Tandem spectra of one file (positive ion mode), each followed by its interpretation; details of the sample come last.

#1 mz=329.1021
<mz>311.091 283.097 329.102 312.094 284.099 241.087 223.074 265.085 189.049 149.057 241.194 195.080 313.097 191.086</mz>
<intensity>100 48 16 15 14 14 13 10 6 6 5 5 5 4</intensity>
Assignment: Neutral losses: H2O to 311.091, CH2O2 to 283.097. Main product ions: 311.091 C18H15O5+, 283.097 C17H15O4+, 241.087 C15H13O3+. C18H17O6+; most likely C18H16O6 as [M+H]+. No structure assigned. Confidence 0.85. Retention time: 2.7 min.

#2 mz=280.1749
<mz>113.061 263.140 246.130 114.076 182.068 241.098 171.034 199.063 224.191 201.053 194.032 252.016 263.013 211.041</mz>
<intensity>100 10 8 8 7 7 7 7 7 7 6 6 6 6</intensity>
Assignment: Ion formula C12H26NO6+; adduct and structure open. A better scan would help confirm this. Retention time: 2.7 min.

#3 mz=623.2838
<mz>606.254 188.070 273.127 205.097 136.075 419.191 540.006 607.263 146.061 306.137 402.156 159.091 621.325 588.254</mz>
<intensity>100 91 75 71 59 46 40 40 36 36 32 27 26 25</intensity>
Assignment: Tentative composition C31H39N6O8+. A better scan would help confirm this. Confidence 0.71. Retention time: 2.7 min.

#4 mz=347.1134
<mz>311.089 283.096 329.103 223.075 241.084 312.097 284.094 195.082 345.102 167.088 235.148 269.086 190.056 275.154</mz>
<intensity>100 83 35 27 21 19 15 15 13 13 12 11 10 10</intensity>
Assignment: Neutral losses: H2O to 329.103, CH2O2 + H2O to 283.096. Tentative composition C18H19O7+. This ion alone may not settle the call. Confidence 0.77. Retention time: 2.7 min.

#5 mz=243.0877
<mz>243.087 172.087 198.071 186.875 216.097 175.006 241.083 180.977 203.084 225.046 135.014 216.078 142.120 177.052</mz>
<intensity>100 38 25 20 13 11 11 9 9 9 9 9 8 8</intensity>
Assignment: [M+H]+ of C12H10N4O2; best candidate, uncertain: lumichrome, Cc1cc2nc3[nH]c(=O)[nH]c(=O)c3nc2cc1C. Retention time: 2.8 min.

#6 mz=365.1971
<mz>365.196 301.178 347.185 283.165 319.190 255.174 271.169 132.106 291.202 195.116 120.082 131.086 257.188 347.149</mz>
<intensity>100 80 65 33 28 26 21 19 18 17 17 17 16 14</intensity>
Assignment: Formula: undetermined. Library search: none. Retention time: 2.8 min.

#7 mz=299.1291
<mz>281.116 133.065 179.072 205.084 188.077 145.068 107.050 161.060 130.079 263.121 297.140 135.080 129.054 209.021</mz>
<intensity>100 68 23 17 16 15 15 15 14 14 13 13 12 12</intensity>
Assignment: Tentative composition C18H19O4+. This ion alone may not settle the call. Retention time: 2.8 min.

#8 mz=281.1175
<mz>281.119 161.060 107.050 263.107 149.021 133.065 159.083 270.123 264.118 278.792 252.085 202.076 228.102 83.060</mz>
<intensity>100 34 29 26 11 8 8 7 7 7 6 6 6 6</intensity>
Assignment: Neutral losses: H2O to 263.107. Fragments with one fitting formula: 83.060 C4H7N2+. Tentative formulas, best first: C11H17N6OS+, score 0.09. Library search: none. Retention time: 2.8 min.

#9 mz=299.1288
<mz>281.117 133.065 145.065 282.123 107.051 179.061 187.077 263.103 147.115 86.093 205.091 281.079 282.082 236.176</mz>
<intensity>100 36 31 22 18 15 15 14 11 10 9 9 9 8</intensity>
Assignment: Neutral losses: H2O to 281.117. Fragments: 281.117 C18H17O3+, 145.065 C10H9O+, 133.065 C9H9O+. Tentative composition C18H19O4+. Confidence 0.89. Retention time: 2.8 min.
Possible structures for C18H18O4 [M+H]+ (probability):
- 30% Enterolactone, O=C1OCC(Cc2cccc(O)c2)C1Cc1cccc(O)c1
- 70% none of these

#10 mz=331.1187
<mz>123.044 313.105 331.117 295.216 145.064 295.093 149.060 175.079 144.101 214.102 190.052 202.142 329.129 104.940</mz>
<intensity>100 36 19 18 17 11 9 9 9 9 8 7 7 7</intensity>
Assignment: C18H19O6+; most likely C18H18O6 as [M+H]+. No structure assigned. A better scan would help confirm this. Confidence 0.72. Retention time: 2.9 min.
Possible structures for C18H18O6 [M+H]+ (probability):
- 8% 3,4-bis[(3,4-dihydroxyphenyl)methyl]oxolan-2-one, O=C1OCC(Cc2ccc(O)c(O)c2)C1Cc1ccc(O)c(O)c1
- 7% COc1cc(O)c2c(c1C)OCC(Cc1ccc(O)c(O)c1)C2=O
- 85% none of these

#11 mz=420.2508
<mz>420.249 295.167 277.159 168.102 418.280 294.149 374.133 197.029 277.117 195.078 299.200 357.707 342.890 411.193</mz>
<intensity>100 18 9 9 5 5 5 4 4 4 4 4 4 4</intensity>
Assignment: Fragment formulas: 295.167 C18H24NaO2+, 294.149 C19H20NO2+, 277.159 C20H21O+, 168.102 C9H14NO2+. Tentative composition C25H35NNaO3+. Retention time: 2.9 min.

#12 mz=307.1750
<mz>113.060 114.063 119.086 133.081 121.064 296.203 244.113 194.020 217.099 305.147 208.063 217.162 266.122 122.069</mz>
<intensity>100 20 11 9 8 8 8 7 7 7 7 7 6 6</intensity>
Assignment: Fragments with one fitting formula: 113.060 C6H9O2+. Tentative formulas, best first: C14H27O7+, score 0.11. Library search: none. Retention time: 2.9 min.

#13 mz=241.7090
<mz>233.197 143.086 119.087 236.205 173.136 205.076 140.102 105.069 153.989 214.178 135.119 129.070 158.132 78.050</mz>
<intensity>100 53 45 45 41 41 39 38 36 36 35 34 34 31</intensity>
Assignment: Formula: undetermined. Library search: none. Retention time: 2.9 min.

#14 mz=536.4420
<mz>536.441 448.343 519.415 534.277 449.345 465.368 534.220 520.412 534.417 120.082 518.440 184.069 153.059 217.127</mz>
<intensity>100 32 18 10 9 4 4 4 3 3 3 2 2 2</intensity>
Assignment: Neutral losses: NH3 to 519.415. C31H58N3O4+; most likely C31H57N3O4 as [M+H]+. No structure assigned. Confidence 0.77. Retention time: 3.0 min.

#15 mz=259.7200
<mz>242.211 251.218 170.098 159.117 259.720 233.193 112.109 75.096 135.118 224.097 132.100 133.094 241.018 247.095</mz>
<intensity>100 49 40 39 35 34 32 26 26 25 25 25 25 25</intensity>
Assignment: Formula: undetermined. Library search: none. Retention time: 3.0 min.

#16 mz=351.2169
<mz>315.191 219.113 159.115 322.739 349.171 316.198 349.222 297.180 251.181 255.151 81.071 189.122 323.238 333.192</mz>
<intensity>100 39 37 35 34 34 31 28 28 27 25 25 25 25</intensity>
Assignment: Tentative composition C20H31O5+. Much of the strong signal is not assigned to this ion. Retention time: 3.0 min.

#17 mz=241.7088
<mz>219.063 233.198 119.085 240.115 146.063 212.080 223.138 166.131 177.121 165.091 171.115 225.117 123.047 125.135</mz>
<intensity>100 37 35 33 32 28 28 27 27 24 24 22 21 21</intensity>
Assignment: Formula: undetermined. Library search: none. Retention time: 3.0 min.

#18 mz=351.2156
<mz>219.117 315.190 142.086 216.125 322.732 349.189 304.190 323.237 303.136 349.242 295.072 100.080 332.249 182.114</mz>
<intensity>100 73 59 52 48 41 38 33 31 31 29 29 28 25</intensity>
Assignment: Tentative composition C20H31O5+. Much of the strong signal is not assigned to this ion. Retention time: 3.0 min.

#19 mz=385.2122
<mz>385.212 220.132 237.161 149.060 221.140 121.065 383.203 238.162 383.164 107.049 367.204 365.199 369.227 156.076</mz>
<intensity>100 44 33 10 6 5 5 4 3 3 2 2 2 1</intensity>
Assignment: Tentative composition C22H29N2O4+. A better scan would help confirm this. Confidence 0.81. Retention time: 3.0 min.

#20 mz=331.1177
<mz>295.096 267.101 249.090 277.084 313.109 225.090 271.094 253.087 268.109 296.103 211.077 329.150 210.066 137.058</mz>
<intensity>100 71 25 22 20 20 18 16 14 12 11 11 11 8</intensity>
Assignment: Neutral losses: 2 H2O to 295.096, CH2O2 + H2O to 267.101. C18H19O6+; most likely C18H18O6 as [M+H]+. No structure assigned. Confidence 0.86. Retention time: 3.0 min.
Possible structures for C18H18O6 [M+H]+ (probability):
- 25% O=C(O)CCc1ccc(O)c(-c2cc(CCC(=O)O)ccc2O)c1
- 8% O=C(O)CCc1ccc(Oc2cc(CCC(=O)O)ccc2O)cc1
- 67% none of these

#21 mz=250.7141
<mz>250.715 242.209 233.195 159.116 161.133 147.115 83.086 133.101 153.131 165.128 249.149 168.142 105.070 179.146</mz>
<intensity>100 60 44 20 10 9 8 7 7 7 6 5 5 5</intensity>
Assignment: Formula: undetermined. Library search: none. Retention time: 3.0 min.

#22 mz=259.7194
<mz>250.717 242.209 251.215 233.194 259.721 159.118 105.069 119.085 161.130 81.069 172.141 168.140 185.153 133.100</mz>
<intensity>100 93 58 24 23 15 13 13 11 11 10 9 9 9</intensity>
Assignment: Formula: undetermined. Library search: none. Retention time: 3.0 min.

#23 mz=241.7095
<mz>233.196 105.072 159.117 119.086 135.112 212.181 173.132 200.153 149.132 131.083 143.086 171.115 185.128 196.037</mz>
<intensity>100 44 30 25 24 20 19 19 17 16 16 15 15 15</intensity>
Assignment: Formula: undetermined. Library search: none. Retention time: 3.0 min.

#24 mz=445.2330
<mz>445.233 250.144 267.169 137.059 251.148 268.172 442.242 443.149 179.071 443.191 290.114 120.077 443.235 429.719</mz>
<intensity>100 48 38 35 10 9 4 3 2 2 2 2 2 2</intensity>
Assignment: [M+H]+ of C24H32N2O6; best candidate, uncertain: JBIR-94, COc1cc(CCC(=O)NCCCCNC(=O)CCc2ccc(O)c(OC)c2)ccc1O. Confidence 0.64. Retention time: 3.0 min.
Possible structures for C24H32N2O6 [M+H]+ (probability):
- 64% JBIR-94, COc1cc(CCC(=O)NCCCCNC(=O)CCc2ccc(O)c(OC)c2)ccc1O
- 36% none of these

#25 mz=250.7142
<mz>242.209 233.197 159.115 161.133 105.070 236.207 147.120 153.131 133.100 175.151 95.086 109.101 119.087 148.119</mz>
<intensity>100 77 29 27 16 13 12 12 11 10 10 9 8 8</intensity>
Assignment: Formula: undetermined. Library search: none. Retention time: 3.0 min.

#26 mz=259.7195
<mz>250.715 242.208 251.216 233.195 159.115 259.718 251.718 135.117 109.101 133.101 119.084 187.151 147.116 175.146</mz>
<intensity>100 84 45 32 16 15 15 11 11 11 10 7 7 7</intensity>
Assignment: Formula: undetermined. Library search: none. Retention time: 3.0 min.

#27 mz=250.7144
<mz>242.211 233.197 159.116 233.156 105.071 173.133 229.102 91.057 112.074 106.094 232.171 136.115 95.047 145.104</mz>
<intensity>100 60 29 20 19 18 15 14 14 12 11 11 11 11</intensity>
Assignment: Formula: undetermined. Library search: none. Retention time: 3.0 min.

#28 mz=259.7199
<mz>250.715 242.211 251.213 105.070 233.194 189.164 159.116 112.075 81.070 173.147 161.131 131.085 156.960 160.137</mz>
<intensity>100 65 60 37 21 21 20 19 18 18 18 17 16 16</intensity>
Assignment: Formula: undetermined. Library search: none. Retention time: 3.0 min.

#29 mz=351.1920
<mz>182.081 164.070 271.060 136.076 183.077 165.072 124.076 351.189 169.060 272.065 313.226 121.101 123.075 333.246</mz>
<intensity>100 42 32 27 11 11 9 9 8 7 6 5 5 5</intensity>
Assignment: Tentative composition C18H27N2O5+. A better scan would help confirm this. Confidence 0.74. Retention time: 3.1 min.

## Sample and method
Acquired on: maXis
Run details: run type: pooled QC
Study: CalTech murine model autism study
Keywords: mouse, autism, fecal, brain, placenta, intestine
